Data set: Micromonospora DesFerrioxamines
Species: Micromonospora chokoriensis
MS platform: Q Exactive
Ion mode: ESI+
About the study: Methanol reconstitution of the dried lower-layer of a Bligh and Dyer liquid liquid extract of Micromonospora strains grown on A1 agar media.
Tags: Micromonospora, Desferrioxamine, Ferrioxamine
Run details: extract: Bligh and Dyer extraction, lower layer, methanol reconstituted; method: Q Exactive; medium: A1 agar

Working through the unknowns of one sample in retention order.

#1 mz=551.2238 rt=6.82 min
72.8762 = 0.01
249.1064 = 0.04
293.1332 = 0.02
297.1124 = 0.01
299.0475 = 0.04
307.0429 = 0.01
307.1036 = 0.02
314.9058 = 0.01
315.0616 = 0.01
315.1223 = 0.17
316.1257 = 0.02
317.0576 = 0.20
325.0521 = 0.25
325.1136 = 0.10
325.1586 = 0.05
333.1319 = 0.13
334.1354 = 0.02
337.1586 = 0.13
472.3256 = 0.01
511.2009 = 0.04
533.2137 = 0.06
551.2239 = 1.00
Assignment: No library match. Tentative formulas, best first: C33H29F2N4O2+ (89% of fragment height). Mass differences fit H2O to 533.2137.

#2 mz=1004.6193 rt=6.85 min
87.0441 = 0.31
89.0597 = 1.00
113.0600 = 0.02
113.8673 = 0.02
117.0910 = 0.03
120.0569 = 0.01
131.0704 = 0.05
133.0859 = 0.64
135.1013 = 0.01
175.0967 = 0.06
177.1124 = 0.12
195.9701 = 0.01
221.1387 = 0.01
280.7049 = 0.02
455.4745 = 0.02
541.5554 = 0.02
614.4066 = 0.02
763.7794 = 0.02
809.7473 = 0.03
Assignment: Fragment formulas: 177.1124 C8H17O4+, 133.0859 C6H13O3+, 89.0597 C4H9O2+, 87.0441 C4H7O2+. Likely OCCOCCOCCOCCOCCOCCOCCOCCOCCOCCOCCOCCOCCOCCOCCOCCOCCOCCOCCOCCOCCOCCO (C44H90O23, [M+NH4]+). Likely class: Organooxygen compounds. (p = 0.75).
Possible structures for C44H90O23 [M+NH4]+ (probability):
OCCOCCOCCOCCOCCOCCOCCOCCOCCOCCOCCOCCOCCOCCOCCOCCOCCOCCOCCOCCOCCOCCO: 75%
other: 25%

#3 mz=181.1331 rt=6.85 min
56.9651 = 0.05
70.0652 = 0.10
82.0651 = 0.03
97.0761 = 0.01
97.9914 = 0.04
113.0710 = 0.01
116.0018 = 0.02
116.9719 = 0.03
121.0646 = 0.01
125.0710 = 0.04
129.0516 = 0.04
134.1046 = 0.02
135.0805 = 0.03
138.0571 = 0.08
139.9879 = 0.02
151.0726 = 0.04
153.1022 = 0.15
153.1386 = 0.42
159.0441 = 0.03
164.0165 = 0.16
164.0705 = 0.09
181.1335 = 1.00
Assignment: C10H17N2O+; most likely C10H16N2O as [M+H]+. No structure assigned. (p = 0.81)

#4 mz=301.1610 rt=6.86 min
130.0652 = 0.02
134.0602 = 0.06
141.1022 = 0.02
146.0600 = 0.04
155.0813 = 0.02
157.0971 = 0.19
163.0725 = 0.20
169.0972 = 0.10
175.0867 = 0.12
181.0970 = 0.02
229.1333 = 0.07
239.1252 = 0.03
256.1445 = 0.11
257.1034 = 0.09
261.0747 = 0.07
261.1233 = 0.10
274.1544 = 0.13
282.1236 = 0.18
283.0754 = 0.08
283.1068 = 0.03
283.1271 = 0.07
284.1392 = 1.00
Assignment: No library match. No confident formula.

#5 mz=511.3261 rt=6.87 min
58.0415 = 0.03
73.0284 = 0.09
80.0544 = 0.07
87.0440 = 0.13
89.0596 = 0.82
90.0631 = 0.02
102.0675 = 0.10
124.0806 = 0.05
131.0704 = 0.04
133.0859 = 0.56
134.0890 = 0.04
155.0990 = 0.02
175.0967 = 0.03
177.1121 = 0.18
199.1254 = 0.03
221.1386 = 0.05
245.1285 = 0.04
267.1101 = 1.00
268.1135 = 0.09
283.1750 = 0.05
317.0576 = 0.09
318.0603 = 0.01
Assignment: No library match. No confident formula. Small ions: 89.0596 C4H9O2+, 87.0440 C4H7O2+, 73.0284 C3H5O2+. Commonly read as 89.0596 (polyethylene glycol unit), though other structures fit.

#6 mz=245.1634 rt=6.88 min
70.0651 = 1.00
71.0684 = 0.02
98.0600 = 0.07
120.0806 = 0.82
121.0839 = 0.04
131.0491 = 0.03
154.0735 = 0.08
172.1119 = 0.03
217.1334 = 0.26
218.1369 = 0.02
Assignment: C15H21N2O+; most likely C15H20N2O as [M+H]+. No structure assigned. (p = 0.77)

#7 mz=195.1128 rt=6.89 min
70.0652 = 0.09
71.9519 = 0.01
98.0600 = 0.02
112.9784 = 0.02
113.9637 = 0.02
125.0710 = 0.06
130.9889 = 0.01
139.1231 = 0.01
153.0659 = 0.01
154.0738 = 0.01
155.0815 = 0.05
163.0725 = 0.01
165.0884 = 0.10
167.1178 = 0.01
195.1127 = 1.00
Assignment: Ion formula probably C10H15N2O2+. This spectrum alone may not be enough to confirm it. (p = 0.80).
Possible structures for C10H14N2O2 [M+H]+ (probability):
O=C1C2CCCN2C(=O)C2CCCN12: 20%
C=CCC1NC(=O)C2CCCN2C1=O: 11%
C=CCN1CC(=O)N2CCCC2C1=O: 5%
other: 64%

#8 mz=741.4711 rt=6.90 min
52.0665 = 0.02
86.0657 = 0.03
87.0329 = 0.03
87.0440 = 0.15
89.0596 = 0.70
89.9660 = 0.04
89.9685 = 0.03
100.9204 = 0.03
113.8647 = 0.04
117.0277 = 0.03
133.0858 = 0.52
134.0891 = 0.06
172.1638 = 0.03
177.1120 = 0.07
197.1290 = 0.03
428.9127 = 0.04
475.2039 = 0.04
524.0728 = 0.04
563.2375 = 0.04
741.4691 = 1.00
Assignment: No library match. No confident formula. Small ions: 89.0596 C4H9O2+, 87.0440 C4H7O2+. Commonly read as 89.0596 (polyethylene glycol unit), though other structures fit.

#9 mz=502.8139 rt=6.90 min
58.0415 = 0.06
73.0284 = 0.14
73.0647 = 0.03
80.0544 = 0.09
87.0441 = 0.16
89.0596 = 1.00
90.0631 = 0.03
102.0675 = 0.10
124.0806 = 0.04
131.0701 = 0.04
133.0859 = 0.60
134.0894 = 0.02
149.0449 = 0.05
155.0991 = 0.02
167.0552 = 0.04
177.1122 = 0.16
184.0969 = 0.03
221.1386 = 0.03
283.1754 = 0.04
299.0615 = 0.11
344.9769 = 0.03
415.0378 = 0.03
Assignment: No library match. No confident formula. Small ions: 89.0596 C4H9O2+, 87.0441 C4H7O2+, 73.0284 C3H5O2+. Commonly read as 89.0596 (polyethylene glycol unit), though other structures fit.

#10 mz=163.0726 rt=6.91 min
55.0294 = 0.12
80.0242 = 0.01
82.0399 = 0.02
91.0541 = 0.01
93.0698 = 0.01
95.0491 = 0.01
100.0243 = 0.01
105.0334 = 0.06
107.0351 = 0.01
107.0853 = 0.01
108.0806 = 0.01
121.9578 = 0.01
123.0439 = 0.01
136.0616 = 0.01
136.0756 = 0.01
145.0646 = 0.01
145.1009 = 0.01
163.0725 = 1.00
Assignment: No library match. No confident formula. Small ions: 93.0698 C7H9+, 82.0399 C3H4N3+, 80.0242 C3H2N3+, 55.0294 C2H3N2+.

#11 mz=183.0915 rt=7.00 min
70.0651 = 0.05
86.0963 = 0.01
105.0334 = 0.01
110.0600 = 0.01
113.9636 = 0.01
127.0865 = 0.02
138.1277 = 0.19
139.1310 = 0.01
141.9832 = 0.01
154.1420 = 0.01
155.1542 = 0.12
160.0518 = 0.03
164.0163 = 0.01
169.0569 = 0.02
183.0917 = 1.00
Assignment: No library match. No confident formula.

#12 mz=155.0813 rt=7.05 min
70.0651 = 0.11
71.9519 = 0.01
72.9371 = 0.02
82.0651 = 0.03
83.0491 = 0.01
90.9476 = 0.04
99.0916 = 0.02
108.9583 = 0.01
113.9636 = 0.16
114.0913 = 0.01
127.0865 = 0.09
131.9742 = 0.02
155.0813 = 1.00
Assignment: Composition C7H11N2O2+; not identified further.

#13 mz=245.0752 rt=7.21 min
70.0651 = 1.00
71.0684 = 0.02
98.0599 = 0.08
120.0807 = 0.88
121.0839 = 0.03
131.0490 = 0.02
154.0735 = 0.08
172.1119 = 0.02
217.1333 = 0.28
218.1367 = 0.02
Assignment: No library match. Tentative formulas, best first: C13H13N2OS+ (62% of fragment height). Small ions: 120.0807 C8H10N+, 70.0651 C4H8N+. Commonly read as 120.0807 (phenylalanine immonium), 70.0651 (proline immonium), though other structures fit.

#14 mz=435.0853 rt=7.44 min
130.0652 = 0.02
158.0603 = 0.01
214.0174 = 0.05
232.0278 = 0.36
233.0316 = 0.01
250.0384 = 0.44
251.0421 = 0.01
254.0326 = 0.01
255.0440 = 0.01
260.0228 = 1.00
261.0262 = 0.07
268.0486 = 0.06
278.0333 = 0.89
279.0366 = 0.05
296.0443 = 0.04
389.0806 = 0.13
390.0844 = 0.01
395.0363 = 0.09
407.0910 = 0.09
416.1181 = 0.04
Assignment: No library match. Tentative formulas, best first: C19H19N2O8S+ (90% of fragment height). If right, neutral C19H18N2O8S, [M+H]+. Mass differences fit CH2O2 to 389.0806.

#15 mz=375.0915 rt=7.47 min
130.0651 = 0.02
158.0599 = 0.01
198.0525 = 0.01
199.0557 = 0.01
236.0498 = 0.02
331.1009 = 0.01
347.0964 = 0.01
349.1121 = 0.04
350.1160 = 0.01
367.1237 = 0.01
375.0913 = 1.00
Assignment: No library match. No confident formula. Mass differences fit CO to 347.0964, CO2 to 331.1009. Small ions: 130.0651 C9H8N+. Commonly read as 130.0651 (indole methylene), though other structures fit.
